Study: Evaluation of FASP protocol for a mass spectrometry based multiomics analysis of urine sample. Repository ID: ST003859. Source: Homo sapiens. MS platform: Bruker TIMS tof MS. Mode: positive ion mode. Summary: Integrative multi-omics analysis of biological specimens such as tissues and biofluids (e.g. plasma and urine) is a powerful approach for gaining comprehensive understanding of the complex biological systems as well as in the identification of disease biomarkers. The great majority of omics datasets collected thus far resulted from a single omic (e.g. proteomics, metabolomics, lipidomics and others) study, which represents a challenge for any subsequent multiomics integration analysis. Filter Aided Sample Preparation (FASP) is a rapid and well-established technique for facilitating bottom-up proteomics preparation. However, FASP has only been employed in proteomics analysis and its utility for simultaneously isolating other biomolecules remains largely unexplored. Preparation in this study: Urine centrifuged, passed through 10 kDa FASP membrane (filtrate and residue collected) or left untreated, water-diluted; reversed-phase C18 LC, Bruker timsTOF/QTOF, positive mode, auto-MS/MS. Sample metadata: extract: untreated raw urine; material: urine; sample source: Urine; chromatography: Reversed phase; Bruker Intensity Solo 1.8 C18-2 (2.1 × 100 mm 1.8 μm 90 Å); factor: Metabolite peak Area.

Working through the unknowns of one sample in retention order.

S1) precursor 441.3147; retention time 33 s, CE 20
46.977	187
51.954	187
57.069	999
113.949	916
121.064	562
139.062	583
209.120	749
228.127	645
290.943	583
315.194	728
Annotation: Fragments with one fitting formula: 57.069 C4H9+.

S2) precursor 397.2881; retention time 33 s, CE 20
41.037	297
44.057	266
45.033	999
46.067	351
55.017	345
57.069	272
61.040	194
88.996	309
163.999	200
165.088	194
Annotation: Fragments with one fitting formula: 57.069 C4H9+, 55.017 C3H3O+, 45.033 C2H5O+, 41.037 C3H5+.

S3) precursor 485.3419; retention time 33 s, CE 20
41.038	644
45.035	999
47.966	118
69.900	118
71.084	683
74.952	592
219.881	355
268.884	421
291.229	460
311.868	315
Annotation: Fragments with one fitting formula: 71.084 C5H11+, 41.038 C3H5+.

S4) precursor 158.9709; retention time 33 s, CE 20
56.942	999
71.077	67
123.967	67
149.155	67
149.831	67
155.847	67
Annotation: Reads as inorganic or metal-containing ion. Confidence 0.65.

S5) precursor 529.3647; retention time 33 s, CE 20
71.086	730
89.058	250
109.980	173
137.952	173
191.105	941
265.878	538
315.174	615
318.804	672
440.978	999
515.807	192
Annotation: Fragments with one fitting formula: 89.058 C4H9O2+, 71.086 C5H11+.

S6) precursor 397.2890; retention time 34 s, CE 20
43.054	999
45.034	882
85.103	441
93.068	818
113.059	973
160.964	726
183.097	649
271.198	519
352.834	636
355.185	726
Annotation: Fragments with one fitting formula: 85.103 C6H13+, 45.034 C2H5O+, 43.054 C3H7+.

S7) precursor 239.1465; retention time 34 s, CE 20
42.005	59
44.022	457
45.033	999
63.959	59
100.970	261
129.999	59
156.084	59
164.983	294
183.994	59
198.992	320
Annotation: Composition C10H23O6+; not identified further. A better scan would help confirm this. Some main peaks are unassigned, so the spectrum may be mixed.

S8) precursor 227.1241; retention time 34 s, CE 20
53.040	999	C4H5+ (loss of C8H14O4)
110.932	86
130.998	432
145.113	86
166.976	86
202.947	403
225.204	86
Annotation: Tentative composition C12H19O4+. A better scan would help confirm this. Confidence 0.75.

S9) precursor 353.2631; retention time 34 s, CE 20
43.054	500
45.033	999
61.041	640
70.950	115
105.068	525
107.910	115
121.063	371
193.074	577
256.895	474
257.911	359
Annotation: Fragments with one fitting formula: 45.033 C2H5O+, 43.054 C3H7+.

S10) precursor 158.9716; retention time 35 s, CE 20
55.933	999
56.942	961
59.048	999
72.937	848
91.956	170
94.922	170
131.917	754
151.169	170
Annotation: Reads as inorganic or metal-containing ion. A better scan would help confirm this. Confidence 0.78.

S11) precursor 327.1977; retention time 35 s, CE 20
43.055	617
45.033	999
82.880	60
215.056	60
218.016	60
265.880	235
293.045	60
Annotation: Tentative formulas, best first: C14H31O8+ 0.25. Fragments with one fitting formula: 45.033 C2H5O+, 43.055 C3H7+.

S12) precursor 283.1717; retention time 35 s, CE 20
41.038	999	C3H5+
45.033	829	C2H5O+
55.054	659	C4H7+
59.047	716	C3H7O+
66.889	170
69.069	792	C5H9+
90.063	829
116.890	170
189.029	170
211.165	170
Annotation: Ion C12H27O7+, likely [M+H]+ of C12H26O7; structure open. A better scan would help confirm this. Confidence 0.74.
Possible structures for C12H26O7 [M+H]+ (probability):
- Hexaethylene glycol, OCCOCCOCCOCCOCCOCCO, p=0.18
- OCCOCC(CCO)(COCCO)COCCO, p=0.08
- other, p=0.74

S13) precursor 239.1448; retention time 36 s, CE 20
45.032	999	C2H5O+ (loss of C8H18O5)
57.070	166	C4H9+ (loss of C6H14O6)
116.143	51
118.106	51
158.090	51
166.955	223
205.850	51
231.895	51
Annotation: Ion C10H23O6+, likely [M+H]+ of C10H22O6; structure open. Likely class: Organooxygen compounds. A better scan would help confirm this. Confidence 0.90.
Possible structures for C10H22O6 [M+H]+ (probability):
- pentaethylene glycol, OCCOCCOCCOCCOCCO, p=0.26
- other, p=0.74

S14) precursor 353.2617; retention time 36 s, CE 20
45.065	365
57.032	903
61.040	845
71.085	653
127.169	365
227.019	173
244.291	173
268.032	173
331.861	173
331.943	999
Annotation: Fragments with one fitting formula: 71.085 C5H11+, 57.032 C3H5O+.

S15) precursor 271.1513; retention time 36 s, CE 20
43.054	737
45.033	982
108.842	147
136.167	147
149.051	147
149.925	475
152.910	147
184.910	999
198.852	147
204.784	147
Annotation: Fragments with one fitting formula: 45.033 C2H5O+, 43.054 C3H7+.

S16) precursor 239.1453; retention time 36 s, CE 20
45.033	999	C2H5O+ (loss of C8H18O5)
53.037	235	C4H5+ (loss of C6H18O6)
55.934	167
68.972	47
72.937	167
114.079	47
114.863	47
149.017	47
153.954	241
200.771	47
Annotation: Ion C10H23O6+, likely [M+H]+ of C10H22O6; structure open. Likely class: Organooxygen compounds. A better scan would help confirm this. Confidence 0.90.
Possible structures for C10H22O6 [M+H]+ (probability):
- pentaethylene glycol, OCCOCCOCCOCCOCCO, p=0.26
- other, p=0.74

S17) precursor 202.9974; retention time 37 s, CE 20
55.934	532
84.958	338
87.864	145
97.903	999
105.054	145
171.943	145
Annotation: Reads as inorganic or metal-containing ion. Confidence 0.65.

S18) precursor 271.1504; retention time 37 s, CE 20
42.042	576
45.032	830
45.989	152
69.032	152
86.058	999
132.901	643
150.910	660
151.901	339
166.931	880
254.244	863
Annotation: Fragments with one fitting formula: 86.058 C4H8NO+, 45.032 C2H5O+.

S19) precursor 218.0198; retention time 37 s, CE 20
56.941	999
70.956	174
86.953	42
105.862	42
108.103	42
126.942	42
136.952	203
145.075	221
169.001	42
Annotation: Reads as inorganic or metal-containing ion. Confidence 0.65.

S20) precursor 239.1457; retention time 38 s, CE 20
45.033	999	C2H5O+ (loss of C8H18O5)
55.018	300	C3H3O+ (loss of C7H20O5)
59.052	200
62.086	37
67.052	46	C5H7+ (loss of C5H16O6)
75.938	37
91.054	37
111.924	37
165.994	162
193.030	191
Annotation: Ion C10H23O6+, likely [M+H]+ of C10H22O6; structure open. A better scan would help confirm this. Confidence 0.90.
Possible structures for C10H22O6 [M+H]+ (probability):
- pentaethylene glycol, OCCOCCOCCOCCOCCO, p=0.26
- other, p=0.74

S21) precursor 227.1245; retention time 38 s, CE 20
53.037	999	C4H5+ (loss of C8H14O4)
87.961	180
94.038	180
174.002	180
186.978	180
224.973	180
Annotation: Tentative composition C12H19O4+. A better scan would help confirm this. Confidence 0.76.

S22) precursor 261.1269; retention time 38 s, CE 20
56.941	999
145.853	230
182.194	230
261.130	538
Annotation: Tentative composition C10H22NaO6+. This ion alone may not settle the call. Some main peaks are unassigned, so the spectrum may be mixed.

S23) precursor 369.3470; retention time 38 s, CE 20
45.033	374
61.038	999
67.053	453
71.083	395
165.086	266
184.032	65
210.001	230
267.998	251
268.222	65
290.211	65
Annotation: Tentative formulas, best first: C22H45N2O2+ 0.31. Fragments with one fitting formula: 71.083 C5H11+, 45.033 C2H5O+.

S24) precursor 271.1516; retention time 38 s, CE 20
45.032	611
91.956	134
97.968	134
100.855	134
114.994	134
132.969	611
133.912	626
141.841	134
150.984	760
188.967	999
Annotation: Fragments with one fitting formula: 45.032 C2H5O+.

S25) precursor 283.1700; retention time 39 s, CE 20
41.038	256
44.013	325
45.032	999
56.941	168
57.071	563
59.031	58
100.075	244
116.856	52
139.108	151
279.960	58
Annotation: Fragments with one fitting formula: 57.071 C4H9+, 45.032 C2H5O+, 41.038 C3H5+.

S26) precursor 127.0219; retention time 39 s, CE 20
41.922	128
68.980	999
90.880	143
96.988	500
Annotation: Reads as inorganic or metal-containing ion. Confidence 0.65.

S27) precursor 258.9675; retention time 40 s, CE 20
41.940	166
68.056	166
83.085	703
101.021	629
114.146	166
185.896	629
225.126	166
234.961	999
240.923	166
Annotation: Reads as inorganic or metal-containing ion. A better scan would help confirm this. Confidence 0.78.

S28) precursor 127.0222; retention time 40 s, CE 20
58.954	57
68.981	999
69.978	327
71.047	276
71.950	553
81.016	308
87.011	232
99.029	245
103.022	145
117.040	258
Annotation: Likely magnesium adduct ion: MgC4H7O3+. A better scan would help confirm this. Confidence 0.70.

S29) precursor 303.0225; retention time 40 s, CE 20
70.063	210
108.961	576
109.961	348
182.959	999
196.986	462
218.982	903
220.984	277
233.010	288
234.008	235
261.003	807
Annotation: Reads as inorganic or metal-containing ion. Confidence 0.65.

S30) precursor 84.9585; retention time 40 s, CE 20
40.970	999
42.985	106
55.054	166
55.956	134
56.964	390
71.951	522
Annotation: Reads as inorganic or metal-containing ion. Confidence 0.80.

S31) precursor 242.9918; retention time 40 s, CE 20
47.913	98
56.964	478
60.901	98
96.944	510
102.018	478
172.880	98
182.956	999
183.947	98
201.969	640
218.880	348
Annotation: Reads as inorganic or metal-containing ion. Confidence 0.65.

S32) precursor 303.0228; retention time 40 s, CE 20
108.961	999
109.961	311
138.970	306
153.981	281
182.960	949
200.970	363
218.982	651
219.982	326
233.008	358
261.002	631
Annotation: Reads as inorganic or metal-containing ion. Confidence 0.80.

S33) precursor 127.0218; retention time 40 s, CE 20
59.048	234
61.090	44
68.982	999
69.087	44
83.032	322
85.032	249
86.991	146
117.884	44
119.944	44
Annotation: Likely magnesium adduct ion: MgC4H7O3+. Confidence 0.72.

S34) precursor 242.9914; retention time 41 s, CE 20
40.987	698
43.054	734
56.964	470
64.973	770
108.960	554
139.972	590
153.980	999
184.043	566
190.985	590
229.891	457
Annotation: Reads as inorganic or metal-containing ion. Confidence 0.65.
